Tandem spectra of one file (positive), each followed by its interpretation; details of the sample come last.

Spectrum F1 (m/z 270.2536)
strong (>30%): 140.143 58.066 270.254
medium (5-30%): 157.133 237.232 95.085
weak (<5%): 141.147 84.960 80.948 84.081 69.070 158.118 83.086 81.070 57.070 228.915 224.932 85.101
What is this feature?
Ion C15H32N3O+, likely [M+H]+ of C15H31N3O; structure open. RT 0.4 min.
Assigned peaks: m/z 270.254 C15H32N3O+ (precursor) | m/z 157.133 C8H17N2O+ (loss of C7H15N) | m/z 140.143 C9H18N+ (loss of C6H14N2O) | m/z 95.085 C7H11+ (loss of C8H21N3O) | m/z 58.066 C3H8N+

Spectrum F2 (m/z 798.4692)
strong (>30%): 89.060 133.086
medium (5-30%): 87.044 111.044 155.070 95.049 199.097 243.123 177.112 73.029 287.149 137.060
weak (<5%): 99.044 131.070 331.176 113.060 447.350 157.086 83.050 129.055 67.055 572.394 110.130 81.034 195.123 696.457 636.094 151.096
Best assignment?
Low-mass fragments fit 155.070 C8H11O3+, 133.086 C6H13O3+, 111.044 C6H7O2+, 95.049 C6H7O+, 89.060 C4H9O2+, 87.044 C4H7O2+, 73.029 C3H5O2+. Commonly read as 133.086 (polyethylene glycol unit), 89.060 (polyethylene glycol unit), though other structures fit. Formula: undetermined. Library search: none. RT 2.1 min.

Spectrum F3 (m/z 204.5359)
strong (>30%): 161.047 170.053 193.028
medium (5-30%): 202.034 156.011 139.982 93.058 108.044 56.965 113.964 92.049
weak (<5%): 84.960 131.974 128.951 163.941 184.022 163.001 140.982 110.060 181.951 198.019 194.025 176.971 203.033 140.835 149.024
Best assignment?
Formula: undetermined. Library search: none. RT 2.6 min.

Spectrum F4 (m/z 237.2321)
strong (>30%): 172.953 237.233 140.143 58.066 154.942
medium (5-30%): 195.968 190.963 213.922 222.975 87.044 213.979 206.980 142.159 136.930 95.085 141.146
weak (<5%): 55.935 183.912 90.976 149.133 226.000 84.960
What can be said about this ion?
Ion formula C15H29N2+; adduct and structure open. This ion alone may not settle the call. Some main peaks are unassigned, so the spectrum may be mixed. RT 0.4 min.

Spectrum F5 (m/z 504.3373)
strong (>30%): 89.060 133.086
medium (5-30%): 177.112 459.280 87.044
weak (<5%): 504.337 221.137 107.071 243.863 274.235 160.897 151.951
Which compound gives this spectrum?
[M+NH4]+ of C22H46O11; best candidate, uncertain: CCOCCOCCOCCOCCOCCOCCOCCOCCOCCOCCO. Class: Organooxygen compounds. RT 2.0 min.
Assigned peaks: m/z 504.337 C22H50NO11+ (precursor) | m/z 459.280 C20H43O11+ (loss of C2H7N) | m/z 177.112 C8H17O4+ | m/z 133.086 C6H13O3+ | m/z 89.060 C4H9O2+ | m/z 87.044 C4H7O2+
Chance of each structure for C22H46O11 [M+NH4]+: CCOCCOCCOCCOCCOCCOCCOCCOCCOCCOCCO: 64% | OCCOCCOCCOCCOCCCCOCCOCCOCCOCCOCCO: 3% | not listed: 33%

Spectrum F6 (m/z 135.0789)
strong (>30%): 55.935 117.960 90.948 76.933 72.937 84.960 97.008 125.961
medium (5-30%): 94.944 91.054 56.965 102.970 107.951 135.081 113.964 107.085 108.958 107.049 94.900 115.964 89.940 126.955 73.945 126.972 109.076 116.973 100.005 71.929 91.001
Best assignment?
Low-mass fragments fit 107.085 C8H11+, 107.049 C7H7O+, 91.054 C7H7+. Formula: undetermined. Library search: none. RT 0.0 min.

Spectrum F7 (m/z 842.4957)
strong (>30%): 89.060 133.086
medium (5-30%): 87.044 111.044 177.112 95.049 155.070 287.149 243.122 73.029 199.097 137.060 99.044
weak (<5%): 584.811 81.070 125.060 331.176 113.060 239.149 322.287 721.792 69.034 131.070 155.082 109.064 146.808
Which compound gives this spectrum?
Low-mass fragments fit 155.070 C8H11O3+, 137.060 C8H9O2+, 133.086 C6H13O3+, 111.044 C6H7O2+, 99.044 C5H7O2+, 95.049 C6H7O+, 89.060 C4H9O2+, 87.044 C4H7O2+, 73.029 C3H5O2+. Commonly read as 133.086 (polyethylene glycol unit), 89.060 (polyethylene glycol unit), though other structures fit. Formula: undetermined. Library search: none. RT 2.2 min.

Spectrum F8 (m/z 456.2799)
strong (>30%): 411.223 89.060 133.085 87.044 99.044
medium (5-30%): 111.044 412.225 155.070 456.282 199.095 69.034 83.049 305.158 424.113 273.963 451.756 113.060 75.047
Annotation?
Ion formula probably C20H42NO10+. This ion alone may not settle the call. RT 1.8 min.
Assigned peaks: m/z 456.282 C20H42NO10+ (precursor) | m/z 411.223 C18H35O10+ (loss of C2H7N) | m/z 155.070 C8H11O3+ | m/z 133.085 C6H13O3+ | m/z 113.060 C6H9O2+ | m/z 111.044 C6H7O2+ | m/z 99.044 C5H7O2+ | m/z 89.060 C4H9O2+ | m/z 87.044 C4H7O2+ | m/z 83.049 C5H7O+ | m/z 69.034 C4H5O+

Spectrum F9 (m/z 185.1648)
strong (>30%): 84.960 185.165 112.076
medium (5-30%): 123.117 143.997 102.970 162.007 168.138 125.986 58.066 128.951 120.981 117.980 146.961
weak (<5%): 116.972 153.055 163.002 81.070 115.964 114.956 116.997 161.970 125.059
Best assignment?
Ion formula C10H21N2O+; adduct and structure open. Some main peaks are unassigned, so the spectrum may be mixed. RT 0.4 min.

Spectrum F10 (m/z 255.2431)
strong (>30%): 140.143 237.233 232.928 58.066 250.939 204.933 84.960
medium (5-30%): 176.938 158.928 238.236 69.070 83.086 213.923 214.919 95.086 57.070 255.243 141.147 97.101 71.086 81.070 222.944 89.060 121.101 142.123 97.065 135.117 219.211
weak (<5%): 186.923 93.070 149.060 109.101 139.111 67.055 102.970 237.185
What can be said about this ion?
Ion C15H31N2O+, likely [M+H]+ of C15H30N2O; structure open. RT 0.4 min.
Assigned peaks: m/z 255.243 C15H31N2O+ (precursor) | m/z 237.233 C15H29N2+ (loss of H2O) | m/z 142.123 C8H16NO+ (loss of C7H15N) | m/z 140.143 C9H18N+ (loss of C6H13NO) | m/z 139.111 C9H15O+ (loss of C6H16N2) | m/z 135.117 C10H15+ (loss of C5H16N2O) | m/z 121.101 C9H13+ (loss of C6H18N2O) | m/z 109.101 C8H13+ (loss of C7H18N2O) | m/z 97.101 C7H13+ (loss of C8H18N2O) | m/z 97.065 C6H9O+ (loss of C9H22N2) | m/z 95.086 C7H11+ (loss of C8H20N2O) | m/z 93.070 C7H9+ (loss of C8H22N2O) | m/z 83.086 C6H11+ (loss of C9H20N2O) | m/z 81.070 C6H9+ (loss of C9H22N2O) | m/z 71.086 C5H11+ (loss of C10H20N2O) | m/z 69.070 C5H9+ (loss of C10H22N2O) | m/z 67.055 C5H7+ (loss of C10H24N2O) | m/z 58.066 C3H8N+ (loss of C12H23NO) | m/z 57.070 C4H9+ (loss of C11H22N2O)

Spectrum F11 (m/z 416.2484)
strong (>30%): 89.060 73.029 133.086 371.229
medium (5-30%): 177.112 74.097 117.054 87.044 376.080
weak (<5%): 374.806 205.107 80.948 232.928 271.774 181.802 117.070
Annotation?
Ion C17H38NO10+, likely [M+NH4]+ of C17H34O10; structure open. Class: Carboxylic acids and derivatives. RT 2.0 min.
Assigned peaks: m/z 371.229 C16H35O9+ (loss of CH3NO) | m/z 205.107 C9H17O5+ | m/z 177.112 C8H17O4+ | m/z 133.086 C6H13O3+ | m/z 117.070 C9H9+ | m/z 117.054 C5H9O3+ | m/z 89.060 C4H9O2+ | m/z 87.044 C4H7O2+ | m/z 73.029 C3H5O2+
Chance of each structure for C17H34O10 [M+NH4]+: O=COCCOCCOCCOCCOCCOCCOCCOCCO (in silico): 21% | not listed: 79%

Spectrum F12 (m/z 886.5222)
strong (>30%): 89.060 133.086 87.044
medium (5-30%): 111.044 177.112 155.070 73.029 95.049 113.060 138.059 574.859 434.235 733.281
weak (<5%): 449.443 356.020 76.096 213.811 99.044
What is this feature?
Low-mass fragments fit 155.070 C8H11O3+, 133.086 C6H13O3+, 113.060 C6H9O2+, 111.044 C6H7O2+, 95.049 C6H7O+, 89.060 C4H9O2+, 87.044 C4H7O2+, 73.029 C3H5O2+. Commonly read as 133.086 (polyethylene glycol unit), 89.060 (polyethylene glycol unit), though other structures fit. Formula: undetermined. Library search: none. RT 2.2 min.

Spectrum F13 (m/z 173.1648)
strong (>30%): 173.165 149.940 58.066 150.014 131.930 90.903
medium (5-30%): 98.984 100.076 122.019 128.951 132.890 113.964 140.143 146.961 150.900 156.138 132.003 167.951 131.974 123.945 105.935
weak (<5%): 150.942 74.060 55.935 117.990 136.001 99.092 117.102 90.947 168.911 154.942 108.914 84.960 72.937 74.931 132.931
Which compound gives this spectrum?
Ion formula probably C9H21N2O+. Some main peaks are unassigned, so the spectrum may be mixed. RT 0.3 min.

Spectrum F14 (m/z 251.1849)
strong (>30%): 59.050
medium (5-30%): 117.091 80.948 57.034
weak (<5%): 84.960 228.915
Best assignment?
[M+H]+ of C12H26O5; best candidate, uncertain: Tetrapropylene glycol, CC(O)COC(C)COC(C)COC(C)CO. Class: Organooxygen compounds. RT 2.1 min.
Assigned peaks: m/z 117.091 C6H13O2+ (loss of C6H14O3) | m/z 59.050 C3H7O+ (loss of C9H20O4) | m/z 57.034 C3H5O+ (loss of C9H22O4)
Chance of each structure for C12H26O5 [M+H]+: Tetrapropylene glycol, CC(O)COC(C)COC(C)COC(C)CO: 51% | CC(O)COC(C)COCC(C)OCC(C)O: 6% | 1-[2-[2-(2-hydroxypropoxy)propoxy]propoxy]propan-2-ol, CC(O)COCC(C)OCC(C)OCC(C)O: 5% | CC(O)COCC(C)OC(C)COCC(C)O: 5% | 3-[3-[3-(3-hydroxypropoxy)propoxy]propoxy]propan-1-ol, OCCCOCCCOCCCOCCCO: 5% | not listed: 28%

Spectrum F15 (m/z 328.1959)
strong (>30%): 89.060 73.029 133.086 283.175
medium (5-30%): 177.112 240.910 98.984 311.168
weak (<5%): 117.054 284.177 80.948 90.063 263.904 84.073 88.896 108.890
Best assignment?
Likely O=COCCOCCOCCOCCOCCOCCO (C13H26O8, [M+NH4]+). Class: Carboxylic acids and derivatives. RT 1.8 min.
Assigned peaks: m/z 283.175 C12H27O7+ (loss of CH3NO) | m/z 177.112 C8H17O4+ from *CCOCCOCCOCCO | m/z 133.086 C6H13O3+ from *CCOCCOCCO | m/z 117.054 C5H9O3+ | m/z 89.060 C4H9O2+ from *CCOCCO | m/z 73.029 C3H5O2+
Chance of each structure for C13H26O8 [M+NH4]+: O=COCCOCCOCCOCCOCCOCCO: 75% | not listed: 25%

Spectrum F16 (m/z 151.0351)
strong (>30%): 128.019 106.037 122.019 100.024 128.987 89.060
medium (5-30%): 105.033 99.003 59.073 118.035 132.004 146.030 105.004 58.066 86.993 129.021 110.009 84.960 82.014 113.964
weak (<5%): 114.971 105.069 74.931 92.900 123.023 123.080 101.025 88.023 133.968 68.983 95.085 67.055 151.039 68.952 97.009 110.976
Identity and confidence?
Reads as magnesium adduct ion (MgC5H7N2O2+). RT 0.5 min.

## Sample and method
Organism or sample type: Leptospira
Acquired on: Q Exactive
Preparation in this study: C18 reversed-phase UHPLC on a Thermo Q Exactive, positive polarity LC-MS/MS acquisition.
Method: C18 RP-UHPLC Q Exactive positive mode
